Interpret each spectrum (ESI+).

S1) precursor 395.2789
55.055[13] C4H7+,57.034[33] C3H5O+,57.071[6] C4H9+,61.029[7] C2H5O2+,67.055[81] C5H7+,69.071[14] C5H9+,79.055[48] C6H7+,81.070[79] C6H9+,83.086[7] C6H11+,91.055[27] C7H7+,93.070[65] C7H9+,95.086[54] C7H11+,105.070[22] C8H9+,107.086[43] C8H11+,109.102[23] C8H13+,117.055[100] C5H9O3+,119.086[15] C9H11+,121.101[26] C9H13+,123.117[19] C9H15+,131.085[15] C10H11+,133.101[13] C10H13+,135.117[24] C10H15+,145.101[21] C11H13+,147.117[11] C11H15+,149.132[15] C11H17+,159.117[13] C12H15+,161.132[9] C12H17+,163.148[7] C12H19+,173.133[15] C13H17+,187.149[7],243.210[14] C18H27+ (loss of C5H12O5),261.221[87] C18H29O+ (loss of C5H10O4),317.246[12],335.258[19] C21H35O3+ (loss of C2H4O2),377.267[15],395.279[8] C23H39O5+ (precursor)
What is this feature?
Ion C23H39O5+, likely [M+H]+ of C23H38O5; structure open. Estimated probability 0.93. CE 27.5.

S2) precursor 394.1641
55.019[16] C3H3O+,56.050[6] C3H6N+,58.996[10] C2H3S+,62.991[14] CH3OS+,67.055[7] C5H7+,69.071[79] C5H9+,70.066[7] C4H8N+,74.007[19] C2H4NS+,83.061[8] C4H7N2+,84.045[65] C4H6NO+,84.081[6] C5H10N+,86.991[9] C3H3OS+,88.022[10] C3H6NS+,93.071[8] C7H9+,101.042[22] C5H9S+,111.044[6] C6H7O2+,112.040[18] C5H6NO2+,116.017[46] C4H6NOS+,117.037[16] C5H9OS+,119.053[36] C5H11OS+,120.081[13] C8H10N+,127.058[7] C7H11S+,129.066[12] C5H9N2O2+,130.050[59] C5H8NO3+,144.011[29] C5H6NO2S+,145.068[30] C7H13OS+,162.022[84] C5H8NO3S+,162.095[11] C7H16NOS+,163.038[7] C9H7O3+,177.033[5],202.050[9],230.085[47] C10H16NO3S+ (loss of C5H12N2O4),248.095[100] C10H18NO4S+ (loss of C5H10N2O3),265.122[33] C10H21N2O4S+ (loss of C5H7NO3),319.133[27] C13H23N2O5S+ (loss of C2H5NO2),394.162[7] C15H28N3O7S+ (precursor)
Annotation?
Tentatively NC(CCC(=O)NC(CSCCCCCO)C(=O)NCC(=O)O)C(=O)O or a related isomer (C15H27N3O7S, [M+H]+). Likely class: Carboxylic acids and derivatives. Estimated probability 0.51. CE 27.5.
Chance of each structure for C15H27N3O7S [M+H]+: 11% NC(CCC(=O)NC(CSCCCCCO)C(=O)NCC(=O)O)C(=O)O; 6% CCCC(O)CSCC(NC(=O)CCC(N)C(=O)O)C(=O)NCC(=O)O; 83% something else

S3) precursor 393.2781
55.055[27] C4H7+,57.071[44] C4H9+,67.055[39] C5H7+,69.071[33] C5H9+,71.086[22] C5H11+,79.055[42] C6H7+,81.070[61] C6H9+,83.086[18] C6H11+,91.055[56] C7H7+,93.070[92] C7H9+,95.050[61] C6H7O+,95.086[83] C7H11+,98.984[54],105.070[100] C8H9+,107.086[62] C8H11+,109.065[23] C7H9O+,109.101[38] C8H13+,117.070[29] C9H9+,119.086[92] C9H11+,121.065[29] C8H9O+,121.101[31] C9H13+,129.070[20] C10H9+,131.086[43] C10H11+,133.101[56] C10H13+,135.117[24] C10H15+,142.077[27] C11H10+•,143.085[38] C11H11+,145.101[66] C11H13+,147.117[26] C11H15+,155.010[88],157.101[55] C12H13+,159.117[51] C12H15+,169.101[19] C13H13+,171.117[24] C13H15+,175.148[21] C13H19+,183.117[22] C14H15+
Annotation?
Ion C27H37O2+, likely [M+H]+ of C27H36O2; structure open. Likely class: Prenol lipids. Estimated probability 0.73. CE 27.5.
Chance of each structure for C27H36O2 [M+H]+: 37% 3-hydroxy-10'-apo-alpha-carotenal, CC(C=CC=O)=CC=CC=C(C)C=CC=C(C)C=CC1C(C)=CC(O)CC1(C)C; 63% something else

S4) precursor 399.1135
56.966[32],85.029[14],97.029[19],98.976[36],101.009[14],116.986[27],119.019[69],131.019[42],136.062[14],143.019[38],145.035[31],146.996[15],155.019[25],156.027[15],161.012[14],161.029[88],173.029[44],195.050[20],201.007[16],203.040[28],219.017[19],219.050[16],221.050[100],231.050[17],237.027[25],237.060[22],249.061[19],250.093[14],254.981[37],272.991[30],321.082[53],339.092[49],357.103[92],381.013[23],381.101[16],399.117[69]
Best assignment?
Precursor loses C2H2O to 357.103, C2H4O2 to 339.092, C6H10O5 to 237.060, C6H12O6 to 219.050. Low-mass fragments fit 136.062 C5H6N5+, 97.029 C5H5O2+. CE 27.5.

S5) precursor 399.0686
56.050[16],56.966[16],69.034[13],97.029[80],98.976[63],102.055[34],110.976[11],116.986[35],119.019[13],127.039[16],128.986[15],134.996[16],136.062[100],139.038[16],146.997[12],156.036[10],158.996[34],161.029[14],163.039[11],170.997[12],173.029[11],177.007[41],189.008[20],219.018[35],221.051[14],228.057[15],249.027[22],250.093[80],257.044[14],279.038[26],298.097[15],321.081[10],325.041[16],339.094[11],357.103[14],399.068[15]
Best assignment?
Low-mass fragments fit 136.062 C5H6N5+, 127.039 C6H7O3+, 102.055 C4H8NO2+, 97.029 C5H5O2+. Possible markers: 136.062 (protonated adenine). CE 27.5.

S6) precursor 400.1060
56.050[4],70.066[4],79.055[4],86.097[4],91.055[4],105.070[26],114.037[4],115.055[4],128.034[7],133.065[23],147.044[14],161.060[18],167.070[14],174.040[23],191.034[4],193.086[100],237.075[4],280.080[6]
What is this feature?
Low-mass fragments fit 174.040 C6H8NO5+, 128.034 C5H6NO3+, 105.070 C8H9+. Formula candidates: C17H22NO8S+ (score 0.39, explains 81%). CE 27.5.

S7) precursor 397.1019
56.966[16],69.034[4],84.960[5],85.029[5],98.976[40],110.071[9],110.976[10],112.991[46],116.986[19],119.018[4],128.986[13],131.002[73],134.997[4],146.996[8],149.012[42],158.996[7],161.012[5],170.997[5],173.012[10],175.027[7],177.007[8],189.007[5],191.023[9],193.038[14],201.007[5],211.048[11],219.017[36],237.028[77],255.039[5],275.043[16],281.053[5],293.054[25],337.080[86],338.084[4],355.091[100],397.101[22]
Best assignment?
Likely calcium adduct ion: CaC13H25O11+. Estimated probability 0.87. CE 27.5.

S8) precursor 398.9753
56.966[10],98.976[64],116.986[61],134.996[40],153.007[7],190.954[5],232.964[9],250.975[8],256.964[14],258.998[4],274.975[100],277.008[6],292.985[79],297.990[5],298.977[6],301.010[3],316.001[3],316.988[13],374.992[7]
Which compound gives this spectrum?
Likely inorganic or metal-containing ion. Estimated probability 0.80. CE 27.5.

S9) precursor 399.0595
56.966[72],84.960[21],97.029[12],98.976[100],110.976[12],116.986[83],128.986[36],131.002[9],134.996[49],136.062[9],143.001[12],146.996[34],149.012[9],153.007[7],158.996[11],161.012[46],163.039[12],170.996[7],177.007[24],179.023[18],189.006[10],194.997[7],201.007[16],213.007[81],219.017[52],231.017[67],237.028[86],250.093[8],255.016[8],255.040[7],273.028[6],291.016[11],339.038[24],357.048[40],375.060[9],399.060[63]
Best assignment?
Likely calcium adduct ion: CaC15H19O10+. Estimated probability 0.56. CE 27.5.

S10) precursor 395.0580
70.066[3],84.081[3],89.039[5] C7H5+,117.033[6] C8H5O+,120.081[4],130.050[3],135.044[11] C8H7O2+,145.028[8] C9H5O2+,162.041[11],163.039[46] C9H7O3+,185.021[17] C9H6NaO3+,215.017[4],221.029[3],233.026[100] C6H10NaO8+ (loss of C9H6O3),263.089[8] C12H16NaO5+ (loss of C3O6),395.058[42] C15H16NaO11+ (precursor)
Identity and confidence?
Tentatively 2-O-caffeoylglucaric acid, O=C(C=Cc1ccc(O)c(O)c1)OC(C(=O)O)C(O)C(O)C(O)C(=O)O (C15H16O11, [M+Na]+). Estimated probability 0.58. CE 27.5.
Chance of each structure for C15H16O11 [M+Na]+: 58% 2-O-caffeoylglucaric acid, O=C(C=Cc1ccc(O)c(O)c1)OC(C(=O)O)C(O)C(O)C(O)C(=O)O; 4% O=C(C=Cc1ccc(O)c(O)c1)OC(=O)C(O)C(O)C(O)C(O)C(=O)O; 38% something else

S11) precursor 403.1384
137.023[5] C7H5O3+,179.034[18] C9H7O4+,197.044[9] C9H9O5+,301.070[5] C16H13O6+ (loss of C5H10O2),313.070[100] C17H13O6+ (loss of C4H10O2),314.074[4],367.118[6] C21H19O6+ (loss of 2 H2O),385.128[28] C21H21O7+ (loss of H2O)
What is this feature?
Tentatively COc1cc2occ(-c3ccc(O)cc3O)c(=O)c2c(O)c1CC(O)C(C)(C)O or a related isomer (C21H22O8, [M+H]+). Estimated probability 0.51. CE 27.5.
Chance of each structure for C21H22O8 [M+H]+: 15% COc1cc2occ(-c3ccc(O)cc3O)c(=O)c2c(O)c1CC(O)C(C)(C)O; 85% something else

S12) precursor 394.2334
70.066[3],72.081[7] C4H10N+,86.097[45] C5H12N+,91.055[9] C7H7+,119.049[10] C8H7O+,120.081[7] C8H10N+,136.076[100] C8H10NO+,249.160[40] C14H21N2O2+ (loss of C6H11NO3),277.154[9] C15H21N2O3+ (loss of C5H11NO2),281.150[10] C14H21N2O4+ (loss of C6H11NO)
Which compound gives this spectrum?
Tentatively Ile-Tyr-Val, CCC(C)C(N)C(=O)NC(Cc1ccc(O)cc1)C(=O)NC(C(=O)O)C(C)C or a related isomer (C20H31N3O5, [M+H]+). Estimated probability 0.52. CE 27.5.
Chance of each structure for C20H31N3O5 [M+H]+: 28% Ile-Tyr-Val, CCC(C)C(N)C(=O)NC(Cc1ccc(O)cc1)C(=O)NC(C(=O)O)C(C)C; 5% Tyr-Ile-Val, CCC(C)C(NC(=O)C(N)Cc1ccc(O)cc1)C(=O)NC(C(=O)O)C(C)C; 5% Leu-Tyr-Val, CC(C)CC(N)C(=O)NC(Cc1ccc(O)cc1)C(=O)NC(C(=O)O)C(C)C; 4% Tyr-Leu-Val, CC(C)CC(NC(=O)C(N)Cc1ccc(O)cc1)C(=O)NC(C(=O)O)C(C)C; 58% something else

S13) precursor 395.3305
55.055[11] C4H7+,57.071[19] C4H9+,67.055[10] C5H7+,69.071[100] C5H9+,81.070[16] C6H9+,83.086[28] C6H11+,91.055[7] C7H7+,93.070[6] C7H9+,95.086[13] C7H11+,105.070[8] C8H9+,107.086[10] C8H11+,109.101[6] C8H13+,119.085[5] C9H11+,121.101[6] C9H13+,125.133[9] C9H17+,131.086[7] C10H11+,143.086[4] C11H11+,145.101[4] C11H13+,157.101[9] C12H13+,159.116[9] C12H15+,171.116[5] C13H15+,183.117[7] C14H15+,185.132[5] C14H17+,197.132[7] C15H17+ (loss of C13H26O),199.148[9] C15H19+ (loss of C13H24O),209.132[5] C16H17+ (loss of C12H26O),211.148[9] C16H19+ (loss of C12H24O),213.163[10],225.164[6] C17H21+ (loss of C11H22O),251.179[13] C19H23+ (loss of C9H20O),269.190[5] C19H25O+ (loss of C9H18),293.226[9] C22H29+ (loss of C6H14O),307.241[7] C23H31+ (loss of C5H12O),311.236[6],377.320[11] C28H41+ (loss of H2O),395.326[23]
Best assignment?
Ion C28H43O+, likely [M+H]+ of C28H42O; structure open. Likely class: Steroids and steroid derivatives. Estimated probability 0.75. CE 27.5.
Chance of each structure: 34% CC(C)C(C)C=CC(C)C1CC=C2C3=C(CCC21C)C1(C)CCC(O)CC1=CC3 as [M+H]+; 14% Cerevisterol, CC(C)C(C)C=CC(C)C1CCC2C3=CC(O)C4(O)CC(O)CCC4(C)C3CCC21C as [M+H-2H2O]+; 52% something else

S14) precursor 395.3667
55.055[12] C4H7+,57.071[16] C4H9+,67.055[18] C5H7+,69.071[26] C5H9+,69.888[9],71.086[14] C5H11+,79.055[13] C6H7+,81.070[52] C6H9+,83.086[13] C6H11+,85.102[9] C6H13+,91.055[17] C7H7+,93.070[16] C7H9+,95.086[40] C7H11+,97.102[14] C7H13+,105.070[33] C8H9+,107.086[18] C8H11+,109.102[15] C8H13+,111.117[8] C8H15+,117.070[16] C9H9+,119.086[13] C9H11+,121.101[11] C9H13+,123.117[10] C9H15+,131.085[17] C10H11+,133.101[29] C10H13+,143.085[7] C11H11+,145.101[49] C11H13+,147.117[26] C11H15+,157.100[10] C12H13+,159.117[40] C12H15+,161.133[11] C12H17+,173.132[11] C13H17+,185.132[7] C14H17+,199.148[8] C15H19+ (loss of C14H28),213.164[9] C16H21+ (loss of C13H26),255.210[6] C19H27+ (loss of C10H20),395.367[100] C29H47+ (precursor)
What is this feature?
Ion C29H47+, likely [M+H-2H2O]+ of C29H50O2; structure open. Likely class: Steroids and steroid derivatives. Estimated probability 0.86. CE 27.5.

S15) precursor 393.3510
55.055[37] C4H7+,57.071[24] C4H9+,67.055[19] C5H7+,69.071[39] C5H9+,71.086[18] C5H11+,79.055[15] C6H7+,81.070[65] C6H9+,83.086[100] C6H11+,85.102[8] C6H13+,91.055[17] C7H7+,93.070[20] C7H9+,95.086[23] C7H11+,97.102[14] C7H13+,105.070[23] C8H9+,107.086[22] C8H11+,109.101[12] C8H13+,119.086[14] C9H11+,131.085[12] C10H11+,133.101[14] C10H13+,145.101[27] C11H13+,147.117[15] C11H15+,149.132[8] C11H17+,157.101[28] C12H13+,159.116[19] C12H15+,161.132[8] C12H17+,173.132[9] C13H17+,183.117[9] C14H15+,185.132[9] C14H17+,199.148[9] C15H19+ (loss of C14H26),201.164[9] C15H21+ (loss of C14H24),211.147[8],239.179[12] C18H23+ (loss of C11H22),253.194[10] C19H25+ (loss of C10H20),295.243[19] C22H31+ (loss of C7H14),309.258[9] C23H33+ (loss of C6H12),393.351[84] C29H45+ (precursor)
Identity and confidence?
Best ion formula, uncertain: C29H45+. Estimated probability 0.83. CE 27.5.
Chance of each structure: 8% 7alpha-Hydroxystigmasterol, CCC(C=CC(C)C1CCC2C3C(O)C=C4CC(O)CCC4(C)C3CCC12C)C(C)C as [M+H-2H2O]+; 5% CCC(C=CC(C)C1CCC2C3C=CC4=CC=CCC4(C)C3CCC12C)C(C)C as [M+H]+; 5% CCC(C=CC(C)C1CCC2C3CC=C4CC(O)CC(O)C4(C)C3CCC12C)C(C)C as [M+H-2H2O]+; 82% something else

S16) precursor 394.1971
60.045[7] C2H6NO+,73.029[4],86.097[67] C5H12N+,88.040[11] C3H6NO2+,96.081[5] C6H10N+,98.024[4],100.040[4] C4H6NO2+,107.050[4],120.081[43] C8H10N+,138.092[5] C8H12NO+,141.102[12] C7H13N2O+,156.102[11] C8H14NO2+,166.086[18] C9H12NO2+,183.113[7] C9H15N2O2+,184.097[3],201.123[100] C9H17N2O3+ (loss of C10H11NO3),229.118[16] C10H17N2O4+ (loss of C9H11NO2)
Annotation?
Tentatively Asp-Ile-Phe, CCC(C)C(NC(=O)C(N)CC(=O)O)C(=O)NC(Cc1ccccc1)C(=O)O or a related isomer (C19H27N3O6, [M+H]+). Likely class: Polypeptides. Estimated probability 0.51. CE 27.5.
Chance of each structure for C19H27N3O6 [M+H]+: 51% Asp-Ile-Phe, CCC(C)C(NC(=O)C(N)CC(=O)O)C(=O)NC(Cc1ccccc1)C(=O)O; 7% Asp-Leu-Phe, CC(C)CC(NC(=O)C(N)CC(=O)O)C(=O)NC(Cc1ccccc1)C(=O)O; 42% something else

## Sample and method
Species named by the depositors: Cyperus rotundus
Mass spectrometer: Q Exactive
Study: Reference metabolome of Cyperus rotundus, several tissues, redundant spectra removed
